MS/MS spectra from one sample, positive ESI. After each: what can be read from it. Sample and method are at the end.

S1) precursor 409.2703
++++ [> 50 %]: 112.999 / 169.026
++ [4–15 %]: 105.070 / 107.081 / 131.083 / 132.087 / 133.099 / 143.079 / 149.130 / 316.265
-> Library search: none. No formula scored well. By mass alone: 107.081 C3H11N2O2+, 105.070 C8H9+. RT = 8.3 min

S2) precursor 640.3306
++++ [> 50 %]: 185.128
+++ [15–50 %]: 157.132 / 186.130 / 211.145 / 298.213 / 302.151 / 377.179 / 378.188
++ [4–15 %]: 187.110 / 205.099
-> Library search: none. No formula scored well. RT = 3.9 min

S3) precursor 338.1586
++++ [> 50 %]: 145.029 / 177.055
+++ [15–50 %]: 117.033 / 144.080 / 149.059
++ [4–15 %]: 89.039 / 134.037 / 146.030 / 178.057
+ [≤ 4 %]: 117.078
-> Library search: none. No formula scored well. By mass alone: 144.080 C10H10N+, 89.039 C7H5+. RT = 5.0 min

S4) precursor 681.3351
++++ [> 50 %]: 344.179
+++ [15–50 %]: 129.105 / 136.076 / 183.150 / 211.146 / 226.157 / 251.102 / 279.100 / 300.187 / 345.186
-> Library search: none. No formula scored well. By mass alone: 136.076 C8H10NO+. RT = 3.4 min

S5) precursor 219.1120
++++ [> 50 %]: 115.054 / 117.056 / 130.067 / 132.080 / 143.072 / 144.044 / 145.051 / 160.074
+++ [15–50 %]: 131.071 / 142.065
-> Likely formula C12H14N2O2 ([M+H]+, ion C12H15N2O2+). (p = 0.88). RT = 3.3 min.
Annotated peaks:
  115.054 C9H7+ (C3H8N2O2 lost)
  132.080 C9H10N+ (C3H5NO2 lost)
  142.065 C10H8N+ (C2H7NO2 lost)
  143.072 C10H9N+•
  144.044 C9H6NO+ (C3H9NO lost)
  145.051 C9H7NO+•
  160.074 C10H10NO+ (C2H5NO lost)

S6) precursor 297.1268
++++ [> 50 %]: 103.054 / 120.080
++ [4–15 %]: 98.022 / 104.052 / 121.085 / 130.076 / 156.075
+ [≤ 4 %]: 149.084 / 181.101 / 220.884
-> Tentatively H-Phe-Met-OH, CSCCC(NC(=O)C(N)Cc1ccccc1)C(=O)O or a related isomer (C14H20N2O3S, [M+H]+). Likely class: Carboxylic acids and derivatives. (p = 0.64). RT = 3.0 min.
Annotated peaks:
  103.054 C8H7+ (C6H14N2O3S lost)
  104.052 C4H10NS+ (C10H11NO3 lost)
  120.080 C8H10N+ (C6H11NO3S lost)
Candidates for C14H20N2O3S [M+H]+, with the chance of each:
  H-Phe-Met-OH, CSCCC(NC(=O)C(N)Cc1ccccc1)C(=O)O: 64%
  other: 36%

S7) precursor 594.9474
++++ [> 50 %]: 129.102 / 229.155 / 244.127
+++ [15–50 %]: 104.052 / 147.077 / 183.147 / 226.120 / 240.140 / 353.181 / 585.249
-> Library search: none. No formula scored well. RT = 3.6 min

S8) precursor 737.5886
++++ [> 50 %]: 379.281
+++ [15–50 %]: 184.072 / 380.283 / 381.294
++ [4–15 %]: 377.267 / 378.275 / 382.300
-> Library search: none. Tentative formulas, best first: C39H81N2O10+ 0.28. RT = 8.8 min

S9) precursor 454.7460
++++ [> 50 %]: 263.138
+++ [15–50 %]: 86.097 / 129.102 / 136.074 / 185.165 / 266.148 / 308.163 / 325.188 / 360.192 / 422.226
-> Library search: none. No formula scored well. By mass alone: 86.097 C5H12N+. RT = 3.4 min

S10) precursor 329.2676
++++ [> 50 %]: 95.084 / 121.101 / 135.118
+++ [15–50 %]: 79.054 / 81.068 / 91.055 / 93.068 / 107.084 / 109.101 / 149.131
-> Ion formula probably C19H37O4+. This ion alone may not settle the call. RT = 7.5 min

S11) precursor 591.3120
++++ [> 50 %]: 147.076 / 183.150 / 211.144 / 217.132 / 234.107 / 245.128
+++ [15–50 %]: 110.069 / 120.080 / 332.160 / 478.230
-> Likely formula C28H42N6O8 ([M+H]+, ion C28H43N6O8+). Likely class: Polypeptides. (p = 0.88). RT = 3.4 min.
Annotated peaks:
  120.080 C8H10N+
  147.076 C5H11N2O3+
  211.144 C11H19N2O2+
  217.132 C13H17N2O+
  234.107 C8H16N3O5+
  245.128 C14H17N2O2+
  332.160 C17H22N3O4+
Candidates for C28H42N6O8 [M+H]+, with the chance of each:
  CC(C)CC(N)C(=O)N1CCCC1C(=O)NC(Cc1ccccc1)C(=O)NC(CO)C(=O)NC(CCC(N)=O)C(=O)O (in silico): 9%
  CCC(C)C(N)C(=O)N1CCCC1C(=O)NC(Cc1ccccc1)C(=O)NC(CO)C(=O)NC(CCC(N)=O)C(=O)O (in silico): 5%
  other: 86%

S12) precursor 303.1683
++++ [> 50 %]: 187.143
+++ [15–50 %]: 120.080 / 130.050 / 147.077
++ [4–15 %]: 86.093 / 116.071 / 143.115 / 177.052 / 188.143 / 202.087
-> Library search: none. Tentative formulas, best first: C17H23N2O3+ 0.08. By mass alone: 130.050 C5H8NO3+, 120.080 C8H10N+. RT = 3.5 min

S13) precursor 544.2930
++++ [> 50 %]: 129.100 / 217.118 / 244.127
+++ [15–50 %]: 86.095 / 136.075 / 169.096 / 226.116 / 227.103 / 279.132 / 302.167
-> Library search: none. No formula scored well. RT = 3.3 min

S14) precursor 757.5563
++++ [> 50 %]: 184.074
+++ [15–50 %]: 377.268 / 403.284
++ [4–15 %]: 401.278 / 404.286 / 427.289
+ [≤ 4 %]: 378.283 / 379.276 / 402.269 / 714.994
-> Tentatively the lipid PC 34:3 (C42H78NO8P, [M+H]+). What was isolated is the M+1 isotope of that ion. (p = 0.70). RT = 8.0 min

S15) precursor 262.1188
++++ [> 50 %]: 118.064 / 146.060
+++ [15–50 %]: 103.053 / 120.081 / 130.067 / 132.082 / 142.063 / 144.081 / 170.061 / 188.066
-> The ion is C13H16N3O3+. A better scan would help confirm this. RT = 2.9 min

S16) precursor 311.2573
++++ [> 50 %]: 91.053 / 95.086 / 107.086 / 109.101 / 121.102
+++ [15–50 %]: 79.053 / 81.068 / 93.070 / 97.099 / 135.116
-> The ion is C19H35O3+. Likely class: Fatty Acyls. (p = 1.00). RT = 7.5 min.
Annotated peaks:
  79.053 C6H7+
  91.053 C7H7+
  93.070 C7H9+
  107.086 C8H11+
  109.101 C8H13+
  121.102 C9H13+ (C10H22O3 lost)
  135.116 C10H15+ (C9H20O3 lost)

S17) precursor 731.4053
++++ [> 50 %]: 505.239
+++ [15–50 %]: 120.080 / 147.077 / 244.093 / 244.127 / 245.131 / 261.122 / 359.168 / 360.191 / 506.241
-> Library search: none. No formula scored well. By mass alone: 120.080 C8H10N+. RT = 3.8 min

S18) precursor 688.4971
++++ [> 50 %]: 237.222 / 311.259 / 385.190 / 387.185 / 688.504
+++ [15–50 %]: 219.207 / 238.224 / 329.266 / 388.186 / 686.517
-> Ion formula probably C38H72O8P+. What was isolated is the M+1 isotope of that ion. RT = 7.6 min

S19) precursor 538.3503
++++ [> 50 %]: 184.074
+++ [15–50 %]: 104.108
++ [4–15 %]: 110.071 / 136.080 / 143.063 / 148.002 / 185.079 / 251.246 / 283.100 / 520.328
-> The ion is C26H53NO8P+. Likely class: Glycerophospholipids. A better scan would help confirm this. (p = 0.96). RT = 5.6 min.
Annotated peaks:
  184.074 C5H15NO4P+

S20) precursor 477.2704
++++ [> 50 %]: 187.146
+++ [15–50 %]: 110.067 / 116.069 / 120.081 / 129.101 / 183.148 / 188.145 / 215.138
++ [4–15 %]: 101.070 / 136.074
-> Ion formula probably C24H37N4O6+. RT = 3.7 min

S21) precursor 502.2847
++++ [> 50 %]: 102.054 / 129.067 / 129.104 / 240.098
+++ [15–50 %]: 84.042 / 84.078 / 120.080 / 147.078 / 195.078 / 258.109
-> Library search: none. No formula scored well. By mass alone: 120.080 C8H10N+, 102.054 C4H8NO2+. RT = 3.4 min

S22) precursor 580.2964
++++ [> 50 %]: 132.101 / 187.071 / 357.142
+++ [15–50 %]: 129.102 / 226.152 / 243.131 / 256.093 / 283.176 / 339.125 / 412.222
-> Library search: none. No formula scored well. By mass alone: 129.102 C6H13N2O+. RT = 3.3 min

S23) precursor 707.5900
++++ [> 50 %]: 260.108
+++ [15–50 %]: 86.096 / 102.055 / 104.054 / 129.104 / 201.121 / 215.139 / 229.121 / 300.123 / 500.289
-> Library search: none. No formula scored well. By mass alone: 102.055 C4H8NO2+, 86.096 C5H12N+. RT = 4.5 min

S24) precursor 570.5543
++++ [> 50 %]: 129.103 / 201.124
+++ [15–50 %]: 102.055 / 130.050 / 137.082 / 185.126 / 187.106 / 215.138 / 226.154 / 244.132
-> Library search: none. No formula scored well. By mass alone: 130.050 C5H8NO3+, 102.055 C4H8NO2+. RT = 3.4 min

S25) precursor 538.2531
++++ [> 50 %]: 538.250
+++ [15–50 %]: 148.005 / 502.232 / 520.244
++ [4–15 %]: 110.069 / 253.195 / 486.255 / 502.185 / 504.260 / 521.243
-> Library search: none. No formula scored well. Losses from the precursor: H2O to 520.244, 2 H2O to 502.232. RT = 5.0 min

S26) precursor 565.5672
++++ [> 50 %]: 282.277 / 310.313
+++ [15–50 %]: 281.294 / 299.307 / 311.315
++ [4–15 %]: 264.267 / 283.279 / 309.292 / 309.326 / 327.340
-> The ion is C36H73N2O2+. A better scan would help confirm this. RT = 9.7 min

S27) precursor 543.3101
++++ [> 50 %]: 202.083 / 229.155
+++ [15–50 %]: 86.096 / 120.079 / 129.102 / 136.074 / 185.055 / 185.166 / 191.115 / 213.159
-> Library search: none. No formula scored well. By mass alone: 86.096 C5H12N+. RT = 3.4 min

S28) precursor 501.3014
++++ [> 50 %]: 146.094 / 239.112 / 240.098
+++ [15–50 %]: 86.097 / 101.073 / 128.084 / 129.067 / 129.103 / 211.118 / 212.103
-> Likely formula C22H40N6O7 ([M+H]+, ion C22H41N6O7+). Likely class: Polypeptides. (p = 0.87). RT = 3.3 min.
Annotated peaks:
  86.097 C5H12N+
  212.103 C9H14N3O3+

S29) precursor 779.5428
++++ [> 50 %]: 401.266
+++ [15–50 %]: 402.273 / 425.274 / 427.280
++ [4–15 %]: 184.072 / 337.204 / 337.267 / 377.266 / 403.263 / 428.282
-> Ion formula probably C46H76NaO8+. This ion alone may not settle the call. (p = 0.52). RT = 7.8 min.
Annotated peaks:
  184.072 C9H12O4+•
  427.280 C25H40NaO4+

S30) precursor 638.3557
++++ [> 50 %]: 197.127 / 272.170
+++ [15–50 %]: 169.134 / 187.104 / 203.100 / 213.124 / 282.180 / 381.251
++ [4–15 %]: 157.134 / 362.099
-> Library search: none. No formula scored well. RT = 3.4 min

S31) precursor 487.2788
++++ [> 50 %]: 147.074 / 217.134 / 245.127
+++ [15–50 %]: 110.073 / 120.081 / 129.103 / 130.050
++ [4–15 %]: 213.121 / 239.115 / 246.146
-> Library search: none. No formula scored well. By mass alone: 130.050 C5H8NO3+, 129.103 C6H13N2O+, 120.081 C8H10N+. RT = 3.0 min

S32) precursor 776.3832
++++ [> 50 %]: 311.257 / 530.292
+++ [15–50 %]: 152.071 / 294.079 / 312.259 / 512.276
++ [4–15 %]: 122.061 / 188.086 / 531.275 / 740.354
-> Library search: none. No formula scored well. RT = 5.9 min

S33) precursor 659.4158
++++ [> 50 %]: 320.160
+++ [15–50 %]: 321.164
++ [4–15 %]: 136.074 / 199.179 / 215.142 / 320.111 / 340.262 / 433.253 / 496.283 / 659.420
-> Ion formula probably C34H55N6O7+. A better scan would help confirm this. (p = 0.54). RT = 4.4 min.
Annotated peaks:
  199.179 C11H23N2O+
  215.142 C15H19O+
  320.111 C16H18NO6+
  320.160 C16H22N3O4+
  340.262 C23H34NO+
  433.253 C21H33N6O4+

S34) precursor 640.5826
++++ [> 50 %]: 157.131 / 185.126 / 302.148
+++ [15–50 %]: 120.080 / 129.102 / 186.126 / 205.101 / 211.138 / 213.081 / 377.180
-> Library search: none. No formula scored well. By mass alone: 120.080 C8H10N+. RT = 4.0 min

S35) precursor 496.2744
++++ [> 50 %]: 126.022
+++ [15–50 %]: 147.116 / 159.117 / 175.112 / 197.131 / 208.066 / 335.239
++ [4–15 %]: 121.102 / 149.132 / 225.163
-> Likely formula C26H41NO6S ([M+H]+, ion C26H42NO6S+). Likely class: Steroids and steroid derivatives. (p = 0.79). RT = 4.4 min.
Annotated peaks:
  121.102 C9H13+
  126.022 C2H8NO3S+
  147.116 C11H15+
  149.132 C11H17+
  159.117 C12H15+
  175.112 C12H15O+
  197.131 C15H17+
  225.163 C17H21+
  335.239 C21H35OS+ (C5H7NO5 lost)

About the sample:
Sample origin: Mus musculus
Acquired on: maXis
Background: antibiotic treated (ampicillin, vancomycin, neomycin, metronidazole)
Treatment: gavage of Tyrosocholic acid
Health: healthy
Method: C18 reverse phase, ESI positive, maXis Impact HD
Material: stomach
Extract: methanol-water (7:3)
Data set: Antibiotic Mice All Tissue
